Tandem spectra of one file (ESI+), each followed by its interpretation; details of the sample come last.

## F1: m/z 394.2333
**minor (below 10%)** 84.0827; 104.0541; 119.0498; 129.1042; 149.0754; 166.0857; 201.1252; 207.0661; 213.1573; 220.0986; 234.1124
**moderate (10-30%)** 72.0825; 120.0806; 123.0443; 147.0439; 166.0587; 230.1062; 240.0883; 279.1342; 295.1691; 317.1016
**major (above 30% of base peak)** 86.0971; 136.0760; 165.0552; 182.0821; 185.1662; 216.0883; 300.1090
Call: Tentatively Val-Ile-Tyr, CCC(C)C(NC(=O)C(N)C(C)C)C(=O)NC(Cc1ccc(O)cc1)C(=O)O or a related isomer (C20H31N3O5, [M+H]+). (p = 0.50). Observed at 166 s.
Fragment ions: 295.1691 C18H21N3O+• | 279.1342 C14H19N2O4+ | 240.0883 C11H14NO5+ | 234.1124 C13H16NO3+ | 230.1062 C13H14N2O2+• | 220.0986 C12H14NO3+ | 216.0883 C9H14NO5+ | 207.0661 C11H11O4+ | 185.1662 C10H21N2O+ | 182.0821 C9H12NO3+ | 165.0552 C9H9O3+ | 147.0439 C9H7O2+ | 136.0760 C8H10NO+ | 123.0443 C7H7O2+ | 120.0806 C8H10N+ | 119.0498 C8H7O+ | 86.0971 C5H12N+

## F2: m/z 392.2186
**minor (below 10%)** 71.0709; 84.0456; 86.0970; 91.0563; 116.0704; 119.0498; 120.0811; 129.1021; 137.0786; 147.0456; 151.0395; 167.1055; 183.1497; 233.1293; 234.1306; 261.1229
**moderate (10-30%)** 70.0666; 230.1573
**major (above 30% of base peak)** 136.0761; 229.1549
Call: Tentatively Tyr-Pro-Ile, CCC(C)C(NC(=O)C1CCCN1C(=O)C(N)Cc1ccc(O)cc1)C(=O)O or a related isomer (C20H29N3O5, [M+H]+). (p = 0.52). Observed at 175 s.
Fragment ions: 233.1293 C13H17N2O2+ | 229.1549 C11H21N2O3+ | 183.1497 C10H19N2O+ | 136.0761 C8H10NO+ | 120.0811 C8H10N+ | 119.0498 C8H7O+
Candidates for C20H29N3O5 [M+H]+, with the chance of each: 0.11 Tyr-Pro-Ile, CCC(C)C(NC(=O)C1CCCN1C(=O)C(N)Cc1ccc(O)cc1)C(=O)O | 0.89 none of these

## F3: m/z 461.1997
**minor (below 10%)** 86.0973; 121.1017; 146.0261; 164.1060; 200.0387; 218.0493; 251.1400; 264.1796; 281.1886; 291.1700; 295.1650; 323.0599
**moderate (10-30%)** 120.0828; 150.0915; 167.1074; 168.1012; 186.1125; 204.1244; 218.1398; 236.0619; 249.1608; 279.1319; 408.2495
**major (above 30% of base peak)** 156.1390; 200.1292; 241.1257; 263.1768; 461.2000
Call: By mass alone: 156.1390 C9H18NO+, 121.1017 C9H13+, 86.0973 C5H12N+. Observed at 175 s.

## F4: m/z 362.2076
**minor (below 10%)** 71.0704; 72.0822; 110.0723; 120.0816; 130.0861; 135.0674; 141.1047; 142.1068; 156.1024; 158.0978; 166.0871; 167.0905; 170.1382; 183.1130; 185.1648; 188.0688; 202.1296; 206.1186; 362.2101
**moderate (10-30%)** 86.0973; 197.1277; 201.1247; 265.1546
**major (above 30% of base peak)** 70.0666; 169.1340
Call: Tentatively Pro-Val-Phe, CC(C)C(NC(=O)C1CCCN1)C(=O)NC(Cc1ccccc1)C(=O)O or a related isomer (C19H27N3O4, [M+H]+). (p = 0.53). Observed at 178 s.
Fragment ions: 362.2101 C19H28N3O4+ (precursor) | 265.1546 C14H21N2O3+ loss of C5H7NO | 206.1186 C12H16NO2+ | 201.1247 C9H17N2O3+ | 169.1340 C9H17N2O+ | 166.0871 C9H12NO2+ | 120.0816 C8H10N+ | 110.0723 C5H8N3+ | 86.0973 C5H12N+
Candidates for C19H27N3O4 [M+H]+, with the chance of each: 0.53 Pro-Val-Phe, CC(C)C(NC(=O)C1CCCN1)C(=O)NC(Cc1ccccc1)C(=O)O | 0.47 none of these

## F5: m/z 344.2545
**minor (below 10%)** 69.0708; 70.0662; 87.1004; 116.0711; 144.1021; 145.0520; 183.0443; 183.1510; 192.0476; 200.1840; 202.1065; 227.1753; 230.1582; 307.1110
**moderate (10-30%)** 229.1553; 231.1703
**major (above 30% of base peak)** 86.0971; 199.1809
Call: Tentatively Leu-Ile-Val, CCC(C)C(NC(=O)C(N)CC(C)C)C(=O)NC(C(=O)O)C(C)C or a related isomer (C17H33N3O4, [M+H]+). (p = 0.52). Observed at 180 s.
Fragment ions: 231.1703 C11H23N2O3+ | 229.1553 C11H21N2O3+ | 227.1753 C12H23N2O2+ | 199.1809 C11H23N2O+ | 86.0971 C5H12N+
Candidates for C17H33N3O4 [M+H]+, with the chance of each: 0.18 Ile-Ile-Val, CCC(C)C(N)C(=O)NC(C(=O)NC(C(=O)O)C(C)C)C(C)CC | 0.07 Leu-Ile-Val, CCC(C)C(NC(=O)C(N)CC(C)C)C(=O)NC(C(=O)O)C(C)C | 0.07 Ile-Leu-Val, CCC(C)C(N)C(=O)NC(CC(C)C)C(=O)NC(C(=O)O)C(C)C | 0.05 Leu-Leu-Val, CC(C)CC(N)C(=O)NC(CC(C)C)C(=O)NC(C(=O)O)C(C)C | 0.63 none of these

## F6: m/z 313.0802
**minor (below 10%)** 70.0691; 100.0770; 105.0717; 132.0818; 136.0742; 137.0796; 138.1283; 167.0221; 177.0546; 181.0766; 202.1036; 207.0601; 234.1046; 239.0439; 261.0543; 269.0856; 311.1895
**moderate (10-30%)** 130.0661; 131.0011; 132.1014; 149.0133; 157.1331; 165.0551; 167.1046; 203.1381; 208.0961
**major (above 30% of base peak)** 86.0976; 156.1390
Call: The ion is C14H14N2NaO5+. This ion alone may not settle the call. Much of the strong signal is not assigned to this ion. Observed at 187 s.

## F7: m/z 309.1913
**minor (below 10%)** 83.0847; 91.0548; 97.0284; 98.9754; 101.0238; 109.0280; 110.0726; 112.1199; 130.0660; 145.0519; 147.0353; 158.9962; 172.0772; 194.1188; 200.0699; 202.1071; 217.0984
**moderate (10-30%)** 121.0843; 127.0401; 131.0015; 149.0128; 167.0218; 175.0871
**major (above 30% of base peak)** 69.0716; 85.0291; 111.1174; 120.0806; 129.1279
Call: Precursor loses C6H12O6 to 129.1279. By mass alone: 130.0660 C9H8N+, 129.1279 C8H17O+, 120.0806 C8H10N+, 111.1174 C8H15+, 101.0238 C4H5O3+, 91.0548 C7H7+, 85.0291 C4H5O2+. Commonly read as 120.0806 (phenylalanine immonium), though other structures fit. Observed at 194 s.

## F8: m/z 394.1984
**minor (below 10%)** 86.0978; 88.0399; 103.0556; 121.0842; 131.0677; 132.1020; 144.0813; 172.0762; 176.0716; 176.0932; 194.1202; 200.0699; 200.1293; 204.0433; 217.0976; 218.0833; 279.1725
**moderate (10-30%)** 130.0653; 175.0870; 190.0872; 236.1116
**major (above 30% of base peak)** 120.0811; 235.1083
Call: C19H28N3O6+; most likely C19H27N3O6 as [M+H]+. No structure assigned. (p = 0.98). Observed at 199 s.
Fragment ions: 235.1083 C12H15N2O3+ | 217.0976 C12H13N2O2+ | 190.0872 C11H12NO2+ | 175.0870 C10H11N2O+ | 172.0762 C11H10NO+ | 132.1020 C6H14NO2+ | 130.0653 C9H8N+ | 120.0811 C8H10N+ | 88.0399 C3H6NO2+
Candidates for C19H27N3O6 [M+H]+, with the chance of each: 0.30 Asp-Phe-Leu, CC(C)CC(NC(=O)C(Cc1ccccc1)NC(=O)C(N)CC(=O)O)C(=O)O | 0.18 Asp-Phe-Ile, CCC(C)C(NC(=O)C(Cc1ccccc1)NC(=O)C(N)CC(=O)O)C(=O)O | 0.52 none of these

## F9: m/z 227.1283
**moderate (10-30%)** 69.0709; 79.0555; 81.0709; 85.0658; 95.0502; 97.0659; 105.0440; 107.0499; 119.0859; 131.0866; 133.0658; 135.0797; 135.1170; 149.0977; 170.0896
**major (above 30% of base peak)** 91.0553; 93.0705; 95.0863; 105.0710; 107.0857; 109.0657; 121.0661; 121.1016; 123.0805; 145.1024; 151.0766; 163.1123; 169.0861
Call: C12H19O4+; most likely C12H18O4 as [M+H]+. No structure assigned. (p = 0.88). Observed at 200 s.
Fragment ions: 169.0861 C9H13O3+ loss of C3H6O | 163.1123 C11H15O+ loss of CH2O2 + H2O | 151.0766 C9H11O2+ loss of C3H8O2 | 145.1024 C11H13+ loss of CH6O4 | 135.1170 C10H15+ loss of C2H4O4 | 133.0658 C9H9O+ loss of C3H10O3 | 131.0866 C10H11+ loss of C2H8O4 | 123.0805 C8H11O+ | 121.1016 C9H13+ | 121.0661 C8H9O+ | 119.0859 C9H11+ | 109.0657 C7H9O+ | 107.0857 C8H11+ | 107.0499 C7H7O+ | 105.0710 C8H9+ | 97.0659 C6H9O+ | 95.0863 C7H11+ | 95.0502 C6H7O+ | 93.0705 C7H9+ | 91.0553 C7H7+ | 85.0658 C5H9O+ | 81.0709 C6H9+ | 79.0555 C6H7+ | 69.0709 C5H9+

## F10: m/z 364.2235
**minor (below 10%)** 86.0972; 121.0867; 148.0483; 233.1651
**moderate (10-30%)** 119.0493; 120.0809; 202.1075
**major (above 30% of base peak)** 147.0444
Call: C19H30N3O4+; most likely C19H29N3O4 as [M+H]+. No structure assigned. (p = 0.72). Observed at 210 s.
Fragment ions: 202.1075 C9H16NO4+ | 147.0444 C9H7O2+ | 120.0809 C8H10N+ | 119.0493 C8H7O+ | 86.0972 C5H12N+

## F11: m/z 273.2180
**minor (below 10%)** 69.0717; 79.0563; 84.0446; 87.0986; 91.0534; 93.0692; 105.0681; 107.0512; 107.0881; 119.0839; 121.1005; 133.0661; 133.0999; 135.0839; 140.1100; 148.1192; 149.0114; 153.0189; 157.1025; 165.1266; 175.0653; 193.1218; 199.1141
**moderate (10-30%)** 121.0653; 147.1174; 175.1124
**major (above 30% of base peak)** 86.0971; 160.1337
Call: C14H29N2O3+; most likely C14H28N2O3 as [M+H]+. No structure assigned. This scan alone may not settle the call. (p = 0.91). Observed at 225 s.
Fragment ions: 160.1337 C8H18NO2+ | 147.1174 C11H15+ | 133.0661 C9H9O+ | 121.0653 C8H9O+ | 93.0692 C7H9+ | 86.0971 C5H12N+ | 84.0446 C4H6NO+

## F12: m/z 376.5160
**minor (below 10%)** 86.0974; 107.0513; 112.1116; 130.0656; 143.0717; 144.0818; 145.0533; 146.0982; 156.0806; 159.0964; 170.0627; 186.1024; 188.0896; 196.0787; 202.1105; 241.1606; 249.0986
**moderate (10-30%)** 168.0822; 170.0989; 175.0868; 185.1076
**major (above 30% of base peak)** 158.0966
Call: By mass alone: 158.0966 C11H12N+, 144.0818 C10H10N+, 130.0656 C9H8N+, 86.0974 C5H12N+. Observed at 230 s.

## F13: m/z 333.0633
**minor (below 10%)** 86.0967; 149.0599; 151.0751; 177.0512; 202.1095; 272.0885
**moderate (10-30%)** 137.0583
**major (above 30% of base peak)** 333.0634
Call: Tentatively Sulfadoxine, COc1ncnc(NS(=O)(=O)c2ccc(N)cc2)c1OC (C12H14N4O4S, [M+Na]+). (p = 0.60). Observed at 231 s.
Fragment ions: 333.0634 C12H14N4NaO4S+ (precursor) | 272.0885 C11H13N4NaO3+• | 177.0512 C6H8N3NaO2+• | 151.0751 C9H11O2+ | 149.0599 C9H9O2+ | 137.0583 C6H10NaO2+
Candidates for C12H14N4O4S [M+Na]+, with the chance of each: 0.60 Sulfadoxine, COc1ncnc(NS(=O)(=O)c2ccc(N)cc2)c1OC | 0.40 none of these

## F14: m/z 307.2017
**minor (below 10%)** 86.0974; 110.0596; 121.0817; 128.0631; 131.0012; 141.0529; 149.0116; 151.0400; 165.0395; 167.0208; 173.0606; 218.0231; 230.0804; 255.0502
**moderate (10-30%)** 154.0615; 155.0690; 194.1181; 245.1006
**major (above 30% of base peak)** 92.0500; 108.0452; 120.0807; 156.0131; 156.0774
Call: The ion is C17H27N2O3+. This scan alone may not settle the call. Observed at 234 s.

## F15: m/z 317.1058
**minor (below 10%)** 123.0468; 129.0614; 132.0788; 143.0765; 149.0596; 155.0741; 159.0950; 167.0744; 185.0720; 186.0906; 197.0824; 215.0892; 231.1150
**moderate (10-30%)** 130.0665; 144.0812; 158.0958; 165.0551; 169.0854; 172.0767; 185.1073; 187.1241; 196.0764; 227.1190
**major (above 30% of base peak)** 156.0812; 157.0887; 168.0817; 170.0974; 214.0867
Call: Reads as calcium adduct ion (CaC14H19N3O3+). (p = 0.57). Observed at 235 s.

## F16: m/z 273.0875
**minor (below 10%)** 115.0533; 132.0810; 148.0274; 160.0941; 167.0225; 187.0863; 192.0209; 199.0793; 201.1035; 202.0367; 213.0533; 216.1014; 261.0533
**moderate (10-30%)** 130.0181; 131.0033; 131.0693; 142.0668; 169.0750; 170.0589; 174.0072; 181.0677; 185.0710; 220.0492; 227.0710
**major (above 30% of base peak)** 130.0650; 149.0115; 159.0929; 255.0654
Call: By mass alone: 159.0929 C10H11N2+, 132.0810 C9H10N+, 130.0650 C9H8N+. Commonly read as 159.0929 (tryptophan immonium), 130.0650 (indole methylene), though other structures fit. Observed at 250 s.

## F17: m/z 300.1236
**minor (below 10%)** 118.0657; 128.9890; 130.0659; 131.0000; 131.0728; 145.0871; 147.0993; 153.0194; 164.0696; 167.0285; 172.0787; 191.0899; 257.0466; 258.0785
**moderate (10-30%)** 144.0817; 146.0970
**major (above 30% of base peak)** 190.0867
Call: C17H18NO4+; most likely C17H17NO4 as [M+H]+. No structure assigned. (p = 0.73). Observed at 252 s.
Fragment ions: 190.0867 C11H12NO2+ | 153.0194 C7H5O4+ | 146.0970 C10H12N+ | 144.0817 C10H10N+ | 130.0659 C9H8N+ | 118.0657 C8H8N+

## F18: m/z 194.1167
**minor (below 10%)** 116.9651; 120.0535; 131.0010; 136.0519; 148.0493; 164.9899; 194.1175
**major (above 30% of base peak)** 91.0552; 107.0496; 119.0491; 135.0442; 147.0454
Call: Tentative composition C11H16NO2+. (p = 0.87). Observed at 275 s.
Fragment ions: 194.1175 C11H16NO2+ (precursor) | 135.0442 C8H7O2+ loss of C3H9N | 119.0491 C8H7O+ loss of C3H9NO | 107.0496 C7H7O+ loss of C4H9NO | 91.0552 C7H7+

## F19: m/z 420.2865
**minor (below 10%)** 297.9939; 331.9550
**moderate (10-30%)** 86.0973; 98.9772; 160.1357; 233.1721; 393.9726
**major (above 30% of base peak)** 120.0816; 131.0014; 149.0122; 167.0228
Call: C23H38N3O4+; most likely C23H37N3O4 as [M+H]+. No structure assigned. (p = 0.90). Observed at 278 s.
Fragment ions: 167.0228 C7H5NO4+• | 120.0816 C8H10N+ | 86.0973 C5H12N+

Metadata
Species: Malus domestica
Instrument: maXis
Preparation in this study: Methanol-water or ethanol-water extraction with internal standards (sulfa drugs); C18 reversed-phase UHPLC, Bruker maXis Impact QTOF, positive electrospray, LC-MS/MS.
This injection: strain: Ribston Pippin; material: apple cider
Tags: apple cider
